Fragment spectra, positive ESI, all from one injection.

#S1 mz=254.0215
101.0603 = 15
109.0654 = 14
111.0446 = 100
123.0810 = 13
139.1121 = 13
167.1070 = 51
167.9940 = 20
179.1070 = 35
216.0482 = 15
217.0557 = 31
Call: Small ions: 111.0446 C6H7O2+. No formula scored well. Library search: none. tR 600 s.

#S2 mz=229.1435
101.0603 = 54 <C5H9O2+>
109.0654 = 30 <C7H9O+>
113.0602 = 30 <C6H9O2+>
119.0861 = 30 <C9H11+>
129.0673 = 100
147.1172 = 76 <C11H15+ loss of CH6O4>
151.1121 = 79 <C10H15O+ loss of C2H6O3>
155.0706 = 89 <C8H11O3+ loss of C4H10O>
171.1044 = 43
205.0674 = 71
Call: Tentative composition C12H21O4+. Confidence 0.61. tR 600 s.

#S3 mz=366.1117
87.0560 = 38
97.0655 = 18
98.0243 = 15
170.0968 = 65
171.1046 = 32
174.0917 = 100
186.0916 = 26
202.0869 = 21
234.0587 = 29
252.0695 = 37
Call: Probably not a sample metabolite as such: calcium adduct ion, CaC12H25N3O5Cl+. Confidence 0.50. tR 600 s.

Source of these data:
Source given for the study: environmental samples
Run details: method: amino acid targeted analysis; material: fracking fluid
Title: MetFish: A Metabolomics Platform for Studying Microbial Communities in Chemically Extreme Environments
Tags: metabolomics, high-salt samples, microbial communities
